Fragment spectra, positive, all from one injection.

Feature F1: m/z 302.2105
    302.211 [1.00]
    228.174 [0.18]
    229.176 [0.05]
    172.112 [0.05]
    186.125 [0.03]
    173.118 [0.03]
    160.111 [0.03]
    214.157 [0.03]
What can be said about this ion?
Best ion formula, uncertain: C19H28NO2+. A better scan would help confirm this. Eluted at 4.7 min.
Annotated peaks: 302.211: precursor; 228.174: C16H22N+; 214.157: C15H20N+; 172.112: C12H14N+; 160.111: C11H14N+

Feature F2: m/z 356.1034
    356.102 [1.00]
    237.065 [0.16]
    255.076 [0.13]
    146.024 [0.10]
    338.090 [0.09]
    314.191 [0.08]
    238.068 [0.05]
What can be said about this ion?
Likely O=c1c2ccccc2nc2n1-c1c(O)cccc1C(O)=Nc1ccccc1-2 (C21H13N3O3, [M+H]+). Eluted at 4.9 min.
Annotated peaks: 356.102: precursor; 338.090: C21H12N3O2+; 237.065: C14H9N2O2+
Chance of each structure for C21H13N3O3 [M+H]+: O=c1c2ccccc2nc2n1-c1c(O)cccc1C(O)=Nc1ccccc1-2 0.75; none of these 0.25

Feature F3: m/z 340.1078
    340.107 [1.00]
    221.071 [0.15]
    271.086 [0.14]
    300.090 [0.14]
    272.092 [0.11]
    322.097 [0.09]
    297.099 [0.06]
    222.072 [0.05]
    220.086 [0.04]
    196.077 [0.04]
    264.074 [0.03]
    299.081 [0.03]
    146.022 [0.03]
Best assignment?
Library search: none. Candidate ion formulas, none certain: C21H14N3O2+ (93% of fragment height). The first would be C21H13N3O2 as [M+H]+. Under C21H14N3O2+: fragment formulas: 322.097 C21H12N3O+, 299.081 C19H11N2O2+, 297.099 C20H13N2O+, 271.086 C18H11N2O+, 264.074 C15H10N3O2+, 221.071 C14H9N2O+, 220.086 C14H10N3+, 196.077 C13H10NO+. Neutral losses: H2O to 322.097, HNCO to 297.099. Eluted at 5.6 min.

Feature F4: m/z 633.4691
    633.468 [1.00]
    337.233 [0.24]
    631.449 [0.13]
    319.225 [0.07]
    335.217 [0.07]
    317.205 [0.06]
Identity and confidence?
Best ion formula, uncertain: C36H66NaO7+. A better scan would help confirm this. Eluted at 10.0 min.
Annotated peaks: 633.468: precursor; 335.217: C18H32NaO4+; 317.205: C18H30NaO3+

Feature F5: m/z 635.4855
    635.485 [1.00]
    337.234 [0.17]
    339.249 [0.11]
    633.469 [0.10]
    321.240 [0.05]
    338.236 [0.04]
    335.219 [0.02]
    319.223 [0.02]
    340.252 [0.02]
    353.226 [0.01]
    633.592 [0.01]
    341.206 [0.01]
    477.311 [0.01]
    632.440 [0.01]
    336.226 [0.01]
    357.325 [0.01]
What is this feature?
Best ion formula, uncertain: C36H68NaO7+. Eluted at 10.5 min.
Annotated peaks: 635.485: precursor; 353.226: C18H34NaO5+

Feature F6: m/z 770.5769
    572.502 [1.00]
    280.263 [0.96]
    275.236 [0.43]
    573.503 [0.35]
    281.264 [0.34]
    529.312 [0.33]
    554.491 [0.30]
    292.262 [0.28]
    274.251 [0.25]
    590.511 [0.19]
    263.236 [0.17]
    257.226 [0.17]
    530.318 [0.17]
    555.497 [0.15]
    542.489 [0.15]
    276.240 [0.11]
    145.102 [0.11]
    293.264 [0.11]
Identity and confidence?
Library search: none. No formula scored well. Neutral losses: C6H12O6 to 590.511. Eluted at 11.1 min.

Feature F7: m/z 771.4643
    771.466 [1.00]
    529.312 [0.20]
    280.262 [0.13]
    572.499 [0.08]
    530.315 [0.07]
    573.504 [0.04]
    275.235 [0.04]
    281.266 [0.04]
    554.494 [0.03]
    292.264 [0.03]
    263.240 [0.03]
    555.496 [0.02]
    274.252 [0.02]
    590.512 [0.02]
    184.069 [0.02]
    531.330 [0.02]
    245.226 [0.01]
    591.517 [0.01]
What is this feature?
Best ion formula, uncertain: C42H68NaO11+. A better scan would help confirm this. Eluted at 11.1 min.
Annotated peaks: 771.466: precursor; 263.240: C18H31O+
Chance of each structure for C42H68O11 [M+Na]+: CCC(C(=O)O)C1CCC(C)C(C(C)C(O)C(C)C(=O)C(CC)C2OC3(C=CC(=O)C4(CCC(C)(C5CCC(O)(CC)C(C)O5)O4)O3)C(C)CC2C)O1 0.26; CCC(C(=O)O)C1CCC(C)C(C(C)C(O)C(C)C(=O)C(CC)C2OC3(OC4(C=CC3=O)CCC(C)(C3CCC(O)(CC)C(C)O3)O4)C(C)CC2C)O1 0.14; none of these 0.60

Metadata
Source given for the study: Homo sapiens
Instrument: maXis
Dataset: Mattress Dust
Tags: asthma
Accession: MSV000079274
